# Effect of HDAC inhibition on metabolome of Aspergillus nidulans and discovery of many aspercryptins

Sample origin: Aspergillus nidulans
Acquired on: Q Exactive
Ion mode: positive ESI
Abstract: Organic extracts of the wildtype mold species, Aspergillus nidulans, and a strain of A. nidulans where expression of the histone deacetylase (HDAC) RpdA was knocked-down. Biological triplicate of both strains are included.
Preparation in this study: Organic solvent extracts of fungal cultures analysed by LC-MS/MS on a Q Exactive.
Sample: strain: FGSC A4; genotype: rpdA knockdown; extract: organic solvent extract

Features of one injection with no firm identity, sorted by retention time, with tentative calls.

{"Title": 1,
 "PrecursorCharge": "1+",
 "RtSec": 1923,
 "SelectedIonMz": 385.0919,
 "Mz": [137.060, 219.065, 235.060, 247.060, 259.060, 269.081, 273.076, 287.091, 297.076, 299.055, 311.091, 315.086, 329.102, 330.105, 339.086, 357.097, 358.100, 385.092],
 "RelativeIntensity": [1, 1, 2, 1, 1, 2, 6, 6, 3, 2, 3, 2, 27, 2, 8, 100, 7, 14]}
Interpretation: C20H17O8+; most likely C20H16O8 as [M+H]+. No structure assigned.

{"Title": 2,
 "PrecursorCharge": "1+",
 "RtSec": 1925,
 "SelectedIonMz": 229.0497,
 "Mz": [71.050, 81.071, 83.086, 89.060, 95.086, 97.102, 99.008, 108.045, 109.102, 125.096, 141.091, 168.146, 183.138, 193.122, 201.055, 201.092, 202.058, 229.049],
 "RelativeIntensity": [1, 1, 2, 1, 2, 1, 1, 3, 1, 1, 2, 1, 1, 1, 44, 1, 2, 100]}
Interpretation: Tentative composition C13H9O4+.
Fragment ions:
- m/z 201.055 C12H9O3+
- m/z 229.049 C13H9O4+ precursor

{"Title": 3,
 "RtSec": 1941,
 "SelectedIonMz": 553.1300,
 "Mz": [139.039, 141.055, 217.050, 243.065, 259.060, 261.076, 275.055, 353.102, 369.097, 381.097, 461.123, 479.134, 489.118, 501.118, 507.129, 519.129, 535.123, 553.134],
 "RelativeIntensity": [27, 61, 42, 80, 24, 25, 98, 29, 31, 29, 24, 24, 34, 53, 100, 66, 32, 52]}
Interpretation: By mass alone: 141.055 C7H9O3+, 139.039 C7H7O3+. Tentative formulas, best first: C21H30O15P+ (96% of fragment height); C26H26NaO12+ (96% of fragment height).

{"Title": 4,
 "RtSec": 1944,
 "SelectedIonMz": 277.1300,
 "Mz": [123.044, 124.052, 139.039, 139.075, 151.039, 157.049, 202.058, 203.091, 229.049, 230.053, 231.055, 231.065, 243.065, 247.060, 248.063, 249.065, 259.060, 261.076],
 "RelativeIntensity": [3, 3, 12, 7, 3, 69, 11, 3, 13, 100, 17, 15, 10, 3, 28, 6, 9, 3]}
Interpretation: Tentative composition C12H21O7+.

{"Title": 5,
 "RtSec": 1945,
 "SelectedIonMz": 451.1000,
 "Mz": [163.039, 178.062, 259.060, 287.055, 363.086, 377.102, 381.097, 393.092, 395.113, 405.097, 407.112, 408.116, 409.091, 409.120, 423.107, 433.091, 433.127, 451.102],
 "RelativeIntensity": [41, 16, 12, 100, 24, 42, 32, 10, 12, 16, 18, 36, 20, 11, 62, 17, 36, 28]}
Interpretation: Neutral losses: CO to 423.107, C2H2O to 409.091, CO2 to 407.112, C2H2O3 to 377.102.

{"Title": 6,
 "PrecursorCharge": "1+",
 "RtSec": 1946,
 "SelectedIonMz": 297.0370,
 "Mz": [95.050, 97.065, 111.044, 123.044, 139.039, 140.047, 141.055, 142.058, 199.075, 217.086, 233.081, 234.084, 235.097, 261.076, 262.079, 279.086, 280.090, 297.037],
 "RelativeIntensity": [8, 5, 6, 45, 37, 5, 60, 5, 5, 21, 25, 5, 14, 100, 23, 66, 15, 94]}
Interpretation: Ion formula C14H10NaO6+; adduct and structure open. This ion alone may not settle the call. Some main peaks are unassigned, so the spectrum may be mixed.

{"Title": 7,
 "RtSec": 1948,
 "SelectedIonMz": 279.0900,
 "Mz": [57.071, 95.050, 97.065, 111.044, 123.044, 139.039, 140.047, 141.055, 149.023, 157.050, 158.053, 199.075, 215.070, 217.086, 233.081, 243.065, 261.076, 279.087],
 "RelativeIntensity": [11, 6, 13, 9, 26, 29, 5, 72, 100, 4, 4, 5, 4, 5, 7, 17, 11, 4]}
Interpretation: By mass alone: 123.044 C7H7O2+, 111.044 C6H7O2+, 97.065 C6H9O+, 95.050 C6H7O+. Tentative formulas, best first: C11H19O6S+ (63% of fragment height).

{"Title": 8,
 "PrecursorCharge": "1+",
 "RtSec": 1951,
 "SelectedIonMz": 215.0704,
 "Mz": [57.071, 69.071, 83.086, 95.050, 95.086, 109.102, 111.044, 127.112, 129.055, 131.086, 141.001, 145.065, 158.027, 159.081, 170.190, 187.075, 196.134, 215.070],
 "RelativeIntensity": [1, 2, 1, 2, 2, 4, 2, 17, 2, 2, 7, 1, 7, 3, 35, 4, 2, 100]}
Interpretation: Tentative composition C13H11O3+. This spectrum alone may not be enough to confirm it.

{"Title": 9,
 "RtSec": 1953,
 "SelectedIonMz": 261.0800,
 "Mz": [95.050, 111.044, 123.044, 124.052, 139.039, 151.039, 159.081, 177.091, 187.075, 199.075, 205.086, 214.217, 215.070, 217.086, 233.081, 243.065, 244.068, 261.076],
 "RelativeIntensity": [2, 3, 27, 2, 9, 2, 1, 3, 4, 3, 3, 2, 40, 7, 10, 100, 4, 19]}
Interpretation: Likely calcium adduct ion: CaC13H17O3+.

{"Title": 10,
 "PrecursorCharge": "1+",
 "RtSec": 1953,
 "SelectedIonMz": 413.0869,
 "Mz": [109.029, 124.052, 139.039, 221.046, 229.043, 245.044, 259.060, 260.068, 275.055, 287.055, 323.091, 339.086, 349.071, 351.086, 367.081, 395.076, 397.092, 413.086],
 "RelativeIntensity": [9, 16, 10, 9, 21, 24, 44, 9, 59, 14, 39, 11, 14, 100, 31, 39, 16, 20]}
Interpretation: Ion formula C21H17O9+; adduct and structure open.

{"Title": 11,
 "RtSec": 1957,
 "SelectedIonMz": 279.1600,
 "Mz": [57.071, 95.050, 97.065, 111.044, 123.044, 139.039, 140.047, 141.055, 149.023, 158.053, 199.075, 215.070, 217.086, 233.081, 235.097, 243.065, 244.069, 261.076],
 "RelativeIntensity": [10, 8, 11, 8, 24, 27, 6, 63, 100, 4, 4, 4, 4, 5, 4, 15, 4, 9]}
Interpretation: C16H23O4+; most likely C16H22O4 as [M+H]+. No structure assigned.
Structure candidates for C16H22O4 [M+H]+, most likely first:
- Dibutyl terephthalate, CCCCOC(=O)c1ccc(C(=O)OCCCC)cc1 0.10
- dibutyl benzene-1,3-dicarboxylate, CCCCOC(=O)c1cccc(C(=O)OCCCC)c1 0.04
- other 0.86
Fragment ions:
- m/z 57.071 C4H9+
- m/z 95.050 C6H7O+
- m/z 97.065 C6H9O+
- m/z 111.044 C6H7O2+
- m/z 123.044 C7H7O2+
- m/z 139.039 C7H7O3+
- m/z 141.055 C7H9O3+
- m/z 149.023 C8H5O3+
- m/z 199.075 C13H11O2+
- m/z 217.086 C13H13O3+
- m/z 235.097 C13H15O4+

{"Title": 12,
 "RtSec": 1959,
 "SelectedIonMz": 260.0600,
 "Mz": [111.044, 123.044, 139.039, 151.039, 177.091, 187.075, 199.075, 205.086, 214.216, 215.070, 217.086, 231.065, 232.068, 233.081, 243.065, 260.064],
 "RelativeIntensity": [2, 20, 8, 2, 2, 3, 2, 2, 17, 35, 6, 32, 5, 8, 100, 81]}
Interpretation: Reads as metal adduct ion.

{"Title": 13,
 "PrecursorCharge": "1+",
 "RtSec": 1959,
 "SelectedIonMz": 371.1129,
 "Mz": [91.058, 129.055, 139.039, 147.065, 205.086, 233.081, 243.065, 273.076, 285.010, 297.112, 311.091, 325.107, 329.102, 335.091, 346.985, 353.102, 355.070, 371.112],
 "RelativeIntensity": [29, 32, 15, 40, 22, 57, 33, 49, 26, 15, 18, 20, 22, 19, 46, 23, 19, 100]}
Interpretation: C20H19O7+; most likely C20H18O7 as [M+H]+. No structure assigned.
Fragment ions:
- m/z 129.055 C6H9O3+
- m/z 139.039 C7H7O3+
- m/z 147.065 C6H11O4+
- m/z 205.086 C12H13O3+
- m/z 233.081 C13H13O4+
- m/z 243.065 C14H11O4+
- m/z 297.112 C18H17O4+
- m/z 325.107 C19H17O5+
- m/z 335.091 C20H15O5+
- m/z 353.102 C20H17O6+
- m/z 371.112 C20H19O7+ precursor

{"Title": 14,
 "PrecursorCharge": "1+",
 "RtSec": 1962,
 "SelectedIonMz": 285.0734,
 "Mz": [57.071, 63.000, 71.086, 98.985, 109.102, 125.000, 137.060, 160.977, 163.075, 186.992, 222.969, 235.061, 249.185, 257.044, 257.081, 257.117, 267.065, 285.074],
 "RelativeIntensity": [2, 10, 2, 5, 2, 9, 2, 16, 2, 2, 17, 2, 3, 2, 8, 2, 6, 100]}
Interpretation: Tentative composition C14H14NaO5+. This ion alone may not settle the call.

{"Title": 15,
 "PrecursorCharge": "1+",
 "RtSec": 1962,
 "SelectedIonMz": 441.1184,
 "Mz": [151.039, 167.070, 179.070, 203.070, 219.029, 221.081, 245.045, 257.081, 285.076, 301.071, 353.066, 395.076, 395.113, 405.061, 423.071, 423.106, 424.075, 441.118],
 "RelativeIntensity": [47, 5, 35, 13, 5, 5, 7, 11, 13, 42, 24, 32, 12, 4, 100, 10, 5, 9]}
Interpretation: C23H21O9+; most likely C23H20O9 as [M+H]+. No structure assigned.
Fragment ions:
- m/z 151.039 C8H7O3+
- m/z 167.070 C9H11O3+
- m/z 179.070 C10H11O3+
- m/z 203.070 C12H11O3+
- m/z 219.029 C11H7O5+
- m/z 221.081 C12H13O4+
- m/z 245.045 C13H9O5+
- m/z 257.081 C15H13O4+
- m/z 285.076 C16H13O5+
- m/z 301.071 C16H13O6+
- m/z 353.066 C19H13O7+
- m/z 395.076 C21H15O8+
- m/z 395.113 C22H19O7+
- m/z 441.118 C23H21O9+ precursor
